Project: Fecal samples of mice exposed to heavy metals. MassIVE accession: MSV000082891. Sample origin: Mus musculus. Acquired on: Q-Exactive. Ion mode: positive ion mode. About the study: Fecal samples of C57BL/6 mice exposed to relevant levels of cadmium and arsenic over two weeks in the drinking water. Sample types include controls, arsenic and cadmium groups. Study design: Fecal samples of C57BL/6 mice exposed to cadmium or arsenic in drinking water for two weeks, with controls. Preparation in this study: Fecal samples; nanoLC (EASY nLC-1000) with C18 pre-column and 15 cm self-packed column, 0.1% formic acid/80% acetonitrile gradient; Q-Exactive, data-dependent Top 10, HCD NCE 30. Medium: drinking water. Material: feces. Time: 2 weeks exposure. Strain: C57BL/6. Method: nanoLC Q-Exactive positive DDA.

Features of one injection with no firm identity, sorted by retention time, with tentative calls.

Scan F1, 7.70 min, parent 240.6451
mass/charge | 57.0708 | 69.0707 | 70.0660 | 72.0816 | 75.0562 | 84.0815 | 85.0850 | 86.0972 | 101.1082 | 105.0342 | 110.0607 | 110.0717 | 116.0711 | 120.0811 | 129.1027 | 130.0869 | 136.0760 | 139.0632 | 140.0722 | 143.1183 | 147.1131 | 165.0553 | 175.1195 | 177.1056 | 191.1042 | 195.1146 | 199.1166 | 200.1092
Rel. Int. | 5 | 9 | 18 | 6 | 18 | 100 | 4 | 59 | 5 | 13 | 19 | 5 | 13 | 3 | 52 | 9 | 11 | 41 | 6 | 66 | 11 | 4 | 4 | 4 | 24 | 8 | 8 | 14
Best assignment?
Unassigned.

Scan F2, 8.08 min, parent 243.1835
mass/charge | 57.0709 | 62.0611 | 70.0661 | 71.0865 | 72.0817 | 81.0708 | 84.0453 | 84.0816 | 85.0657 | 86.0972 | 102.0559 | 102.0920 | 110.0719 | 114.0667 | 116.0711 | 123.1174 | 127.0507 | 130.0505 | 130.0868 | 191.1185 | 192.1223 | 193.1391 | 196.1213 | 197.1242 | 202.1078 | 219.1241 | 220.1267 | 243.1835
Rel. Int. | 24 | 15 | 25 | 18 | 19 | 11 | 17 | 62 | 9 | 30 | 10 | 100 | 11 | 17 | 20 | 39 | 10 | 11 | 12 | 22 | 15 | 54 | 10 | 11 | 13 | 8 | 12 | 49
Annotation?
Low-mass fragments fit 130.0868 C6H12NO2+, 127.0507 C5H7N2O2+, 123.1174 C9H15+, 116.0711 C5H10NO2+, 114.0667 C4H8N3O+, 110.0719 C5H8N3+, 102.0920 C5H12NO+, 102.0559 C4H8NO2+, 86.0972 C5H12N+, 84.0816 C5H10N+, 84.0453 C4H6NO+, 81.0708 C6H9+, 72.0817 C4H10N+, 71.0865 C5H11+, 70.0661 C4H8N+, 62.0611 C2H8NO+, 57.0709 C4H9+. Possible markers: 86.0972 (leucine or isoleucine immonium), 84.0816 (lysine or pipecolate immonium), 84.0453 (glutamate or glutamine fragment).

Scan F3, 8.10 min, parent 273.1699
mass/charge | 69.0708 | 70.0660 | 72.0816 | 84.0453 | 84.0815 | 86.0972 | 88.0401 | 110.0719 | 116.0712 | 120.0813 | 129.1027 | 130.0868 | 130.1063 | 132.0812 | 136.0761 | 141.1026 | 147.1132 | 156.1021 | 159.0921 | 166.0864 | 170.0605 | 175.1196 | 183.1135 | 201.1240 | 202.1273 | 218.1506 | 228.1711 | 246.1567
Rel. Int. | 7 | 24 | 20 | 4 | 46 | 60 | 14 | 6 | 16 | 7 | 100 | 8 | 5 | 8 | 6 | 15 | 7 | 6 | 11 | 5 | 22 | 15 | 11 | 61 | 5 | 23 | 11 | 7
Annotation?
Low-mass fragments fit 159.0921 C10H11N2+, 132.0812 C9H10N+, 120.0813 C8H10N+, 110.0719 C5H8N3+, 86.0972 C5H12N+, 84.0815 C5H10N+, 72.0816 C4H10N+, 70.0660 C4H8N+, 69.0708 C5H9+. Possible markers: 86.0972 (leucine or isoleucine immonium), 84.0815 (lysine or pipecolate immonium), 70.0660 (proline immonium).

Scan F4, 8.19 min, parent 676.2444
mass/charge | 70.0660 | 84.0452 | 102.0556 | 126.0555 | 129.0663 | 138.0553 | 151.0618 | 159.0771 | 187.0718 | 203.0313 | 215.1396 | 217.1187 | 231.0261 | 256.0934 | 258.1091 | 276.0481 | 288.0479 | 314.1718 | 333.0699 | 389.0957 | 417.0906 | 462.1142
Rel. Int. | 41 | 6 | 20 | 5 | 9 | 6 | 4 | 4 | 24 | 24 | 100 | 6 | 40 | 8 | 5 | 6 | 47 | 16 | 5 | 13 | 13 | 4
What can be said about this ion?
Low-mass fragments fit 129.0663 C5H9N2O2+, 102.0556 C4H8NO2+, 84.0452 C4H6NO+, 70.0660 C4H8N+. Possible markers: 70.0660 (proline immonium).

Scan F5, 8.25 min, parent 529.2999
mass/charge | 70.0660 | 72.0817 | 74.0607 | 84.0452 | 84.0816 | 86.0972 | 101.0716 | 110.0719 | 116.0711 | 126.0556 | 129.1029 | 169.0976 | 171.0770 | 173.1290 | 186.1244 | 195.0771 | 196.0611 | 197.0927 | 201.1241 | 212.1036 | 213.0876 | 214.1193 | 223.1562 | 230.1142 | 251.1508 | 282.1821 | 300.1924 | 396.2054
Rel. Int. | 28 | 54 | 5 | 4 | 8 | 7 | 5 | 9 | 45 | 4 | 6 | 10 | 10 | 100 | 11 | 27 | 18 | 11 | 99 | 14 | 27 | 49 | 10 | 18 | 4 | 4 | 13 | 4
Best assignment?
Low-mass fragments fit 171.0770 C7H11N2O3+, 129.1029 C6H13N2O+, 116.0711 C5H10NO2+, 110.0719 C5H8N3+, 101.0716 C4H9N2O+, 86.0972 C5H12N+, 84.0816 C5H10N+, 72.0817 C4H10N+, 70.0660 C4H8N+. Possible markers: 70.0660 (proline immonium). Ranked ion formulas (unconfirmed): C23H41N6O8+, score 0.09.

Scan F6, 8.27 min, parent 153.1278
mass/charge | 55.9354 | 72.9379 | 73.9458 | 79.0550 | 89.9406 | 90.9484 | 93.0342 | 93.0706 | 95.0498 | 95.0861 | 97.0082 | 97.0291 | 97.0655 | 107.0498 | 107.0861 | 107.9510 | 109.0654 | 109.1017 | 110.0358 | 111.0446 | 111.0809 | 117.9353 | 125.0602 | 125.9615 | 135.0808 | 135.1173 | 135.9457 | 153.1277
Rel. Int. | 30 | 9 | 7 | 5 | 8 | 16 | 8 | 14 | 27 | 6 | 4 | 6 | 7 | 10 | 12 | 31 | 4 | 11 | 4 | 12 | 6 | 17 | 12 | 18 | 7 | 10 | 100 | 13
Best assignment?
C10H17O+; most likely C10H16O as [M+H]+. No structure assigned. Some main peaks are unassigned, so the spectrum may be mixed.

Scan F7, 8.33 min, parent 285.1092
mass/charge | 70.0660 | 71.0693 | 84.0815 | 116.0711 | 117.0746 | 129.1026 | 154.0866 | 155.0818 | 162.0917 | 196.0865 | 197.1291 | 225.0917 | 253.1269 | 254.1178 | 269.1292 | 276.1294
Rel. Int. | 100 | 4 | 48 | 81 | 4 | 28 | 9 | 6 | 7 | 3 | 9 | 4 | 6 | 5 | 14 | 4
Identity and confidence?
Ranked ion formulas (unconfirmed): C12H17N2O6+, score 0.57. Top candidate: [M+H]+ of C12H16N2O6. If C12H17N2O6+: main product ions: 197.1291 C10H17N2O2+, 162.0917 C10H12NO+, 155.0818 C7H11N2O2+, 154.0866 C8H12NO2+, 129.1026 C6H13N2O+, 116.0711 C5H10NO2+, 84.0815 C5H10N+, 70.0660 C4H8N+.

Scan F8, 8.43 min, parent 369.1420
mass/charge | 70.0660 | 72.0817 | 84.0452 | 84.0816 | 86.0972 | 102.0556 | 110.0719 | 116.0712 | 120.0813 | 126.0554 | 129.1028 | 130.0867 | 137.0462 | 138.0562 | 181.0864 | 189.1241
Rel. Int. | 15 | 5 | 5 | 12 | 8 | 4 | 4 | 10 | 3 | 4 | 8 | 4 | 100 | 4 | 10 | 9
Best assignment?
Low-mass fragments fit 116.0712 C5H10NO2+, 86.0972 C5H12N+, 84.0816 C5H10N+, 70.0660 C4H8N+. Possible markers: 70.0660 (proline immonium). Ranked ion formulas (unconfirmed): C15H21N4O7+, score 0.11.

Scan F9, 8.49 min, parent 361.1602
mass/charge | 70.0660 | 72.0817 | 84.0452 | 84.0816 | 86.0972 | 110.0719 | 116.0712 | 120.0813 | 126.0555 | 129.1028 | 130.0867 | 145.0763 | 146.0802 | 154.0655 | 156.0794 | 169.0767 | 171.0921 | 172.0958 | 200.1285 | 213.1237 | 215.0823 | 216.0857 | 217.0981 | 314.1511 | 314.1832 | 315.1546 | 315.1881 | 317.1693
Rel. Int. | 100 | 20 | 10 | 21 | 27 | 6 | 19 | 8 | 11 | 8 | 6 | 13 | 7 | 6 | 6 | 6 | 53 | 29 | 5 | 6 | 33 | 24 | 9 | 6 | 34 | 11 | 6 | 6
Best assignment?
C18H22N3O5+; most likely C18H21N3O5 as [M+H]+. No structure assigned. The selected precursor is its M+1 isotope peak.

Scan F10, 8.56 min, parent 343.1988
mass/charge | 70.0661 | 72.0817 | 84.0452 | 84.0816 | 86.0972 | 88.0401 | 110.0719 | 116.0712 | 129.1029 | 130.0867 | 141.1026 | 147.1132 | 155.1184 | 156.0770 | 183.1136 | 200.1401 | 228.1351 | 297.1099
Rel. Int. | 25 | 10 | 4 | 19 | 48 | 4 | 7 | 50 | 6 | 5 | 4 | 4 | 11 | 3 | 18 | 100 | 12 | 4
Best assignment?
[M+H]+ of C15H26N4O5; a weak lead is Asn-Leu-Pro, CC(C)CC(NC(=O)C(N)CC(N)=O)C(=O)N1CCCC1C(=O)O or something close to it.
Annotated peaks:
70.0661 C4H8N+
72.0817 C4H10N+
84.0452 C4H6NO+
84.0816 C5H10N+
86.0972 C5H12N+
110.0719 C5H8N3+
116.0712 C5H10NO2+
129.1029 C6H13N2O+
130.0867 C6H12NO2+
155.1184 C8H15N2O+
183.1136 C9H15N2O2+
200.1401 C9H18N3O2+
228.1351 C10H18N3O3+
Structure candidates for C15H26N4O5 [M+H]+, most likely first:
0.27 Asn-Ile-Pro, CCC(C)C(NC(=O)C(N)CC(N)=O)C(=O)N1CCCC1C(=O)O
0.09 Asn-Leu-Pro, CC(C)CC(NC(=O)C(N)CC(N)=O)C(=O)N1CCCC1C(=O)O
0.64 something else

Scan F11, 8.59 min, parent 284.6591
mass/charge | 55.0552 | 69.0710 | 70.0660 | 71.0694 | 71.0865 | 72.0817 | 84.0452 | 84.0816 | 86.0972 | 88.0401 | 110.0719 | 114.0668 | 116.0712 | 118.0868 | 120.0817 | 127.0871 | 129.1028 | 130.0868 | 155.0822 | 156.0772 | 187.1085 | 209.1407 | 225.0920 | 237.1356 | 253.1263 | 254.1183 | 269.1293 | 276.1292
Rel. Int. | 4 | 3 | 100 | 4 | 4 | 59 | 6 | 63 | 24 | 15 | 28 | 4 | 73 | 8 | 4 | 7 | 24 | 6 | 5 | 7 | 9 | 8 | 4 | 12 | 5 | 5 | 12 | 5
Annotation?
Low-mass fragments fit 84.0816 C5H10N+, 84.0452 C4H6NO+, 72.0817 C4H10N+, 70.0660 C4H8N+. Possible markers: 84.0816 (lysine or pipecolate immonium), 70.0660 (proline immonium).

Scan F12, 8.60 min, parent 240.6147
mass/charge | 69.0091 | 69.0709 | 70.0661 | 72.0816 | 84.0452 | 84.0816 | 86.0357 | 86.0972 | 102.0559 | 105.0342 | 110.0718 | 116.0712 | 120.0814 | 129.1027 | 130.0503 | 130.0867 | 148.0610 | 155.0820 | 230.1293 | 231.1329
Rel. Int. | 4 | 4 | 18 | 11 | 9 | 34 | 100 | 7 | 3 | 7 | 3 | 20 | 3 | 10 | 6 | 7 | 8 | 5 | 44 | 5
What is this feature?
No annotation.

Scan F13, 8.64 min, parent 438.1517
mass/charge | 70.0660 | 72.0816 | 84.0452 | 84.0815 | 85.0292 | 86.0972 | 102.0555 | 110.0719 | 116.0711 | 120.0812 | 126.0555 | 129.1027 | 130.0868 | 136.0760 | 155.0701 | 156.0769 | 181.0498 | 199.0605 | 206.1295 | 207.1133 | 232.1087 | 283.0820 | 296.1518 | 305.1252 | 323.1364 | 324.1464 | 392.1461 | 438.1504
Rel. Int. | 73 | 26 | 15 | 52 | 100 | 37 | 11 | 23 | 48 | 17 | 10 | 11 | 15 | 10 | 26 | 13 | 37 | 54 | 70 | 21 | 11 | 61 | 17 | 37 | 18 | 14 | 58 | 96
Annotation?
Losses from the precursor: CH2O2 to 392.1461. Ranked ion formulas (unconfirmed): C19H24N3O9+, score 0.84. Top candidate: [M+H]+ of C19H23N3O9. If C19H24N3O9+: fragment formulas: 392.1461 C18H22N3O7+, 324.1464 C16H22NO6+, 305.1252 C13H21O8+, 296.1518 C15H22NO5+, 283.0820 C13H15O7+, 232.1087 C12H14N3O2+, 207.1133 C11H15N2O2+, 206.1295 C11H16N3O+, 199.0605 C9H11O5+, 181.0498 C9H9O4+, 156.0769 C6H10N3O2+, 136.0760 C8H10NO+, 130.0868 C6H12NO2+, 129.1027 C6H13N2O+, 126.0555 C6H8NO2+, 120.0812 C8H10N+, 116.0711 C5H10NO2+, 110.0719 C5H8N3+, 102.0555 C4H8NO2+, 86.0972 C5H12N+, 85.0292 C4H5O2+, 84.0815 C5H10N+, 84.0452 C4H6NO+, 72.0816 C4H10N+, 70.0660 C4H8N+.

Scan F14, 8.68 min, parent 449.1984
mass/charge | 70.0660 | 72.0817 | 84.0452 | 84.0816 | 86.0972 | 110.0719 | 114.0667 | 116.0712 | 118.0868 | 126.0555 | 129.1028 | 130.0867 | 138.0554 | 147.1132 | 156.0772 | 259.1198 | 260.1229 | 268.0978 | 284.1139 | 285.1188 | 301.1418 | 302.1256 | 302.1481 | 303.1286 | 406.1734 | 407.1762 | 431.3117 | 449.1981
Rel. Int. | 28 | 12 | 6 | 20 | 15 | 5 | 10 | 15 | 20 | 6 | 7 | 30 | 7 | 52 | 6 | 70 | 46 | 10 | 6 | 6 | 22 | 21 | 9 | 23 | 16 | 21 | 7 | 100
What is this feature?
Low-mass fragments fit 156.0772 C6H10N3O2+, 147.1132 C6H15N2O2+, 129.1028 C6H13N2O+, 126.0555 C6H8NO2+, 118.0868 C5H12NO2+, 116.0712 C5H10NO2+, 114.0667 C4H8N3O+, 110.0719 C5H8N3+, 86.0972 C5H12N+, 84.0816 C5H10N+, 84.0452 C4H6NO+, 72.0817 C4H10N+, 70.0660 C4H8N+. Possible markers: 86.0972 (leucine or isoleucine immonium), 84.0816 (lysine or pipecolate immonium), 70.0660 (proline immonium).

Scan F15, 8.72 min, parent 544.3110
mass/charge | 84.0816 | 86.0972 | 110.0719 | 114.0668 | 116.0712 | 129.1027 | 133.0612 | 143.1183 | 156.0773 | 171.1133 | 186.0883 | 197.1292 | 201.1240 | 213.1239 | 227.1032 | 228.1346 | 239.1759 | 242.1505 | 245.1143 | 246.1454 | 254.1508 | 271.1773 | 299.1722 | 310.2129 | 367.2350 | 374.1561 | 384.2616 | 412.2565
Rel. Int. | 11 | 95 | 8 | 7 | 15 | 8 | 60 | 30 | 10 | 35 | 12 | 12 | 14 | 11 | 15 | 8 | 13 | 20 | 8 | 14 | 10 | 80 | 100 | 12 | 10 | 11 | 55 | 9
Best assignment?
C23H42N7O8+; most likely C23H41N7O8 as [M+H]+. No structure assigned. This scan alone may not settle the call.
Annotated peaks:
84.0816 C5H10N+
86.0972 C5H12N+
110.0719 C5H8N3+
114.0668 C4H8N3O+
116.0712 C5H10NO2+
129.1027 C6H13N2O+
133.0612 C4H9N2O3+
143.1183 C7H15N2O+
156.0773 C6H10N3O2+
171.1133 C8H15N2O2+
186.0883 C7H12N3O3+
197.1292 C10H17N2O2+
201.1240 C9H17N2O3+
213.1239 C10H17N2O3+
227.1032 C10H15N2O4+
228.1346 C10H18N3O3+
239.1759 C13H23N2O2+
242.1505 C11H20N3O3+
245.1143 C10H17N2O5+
246.1454 C10H20N3O4+
254.1508 C12H20N3O3+
271.1773 C12H23N4O3+
412.2565 C19H34N5O5+
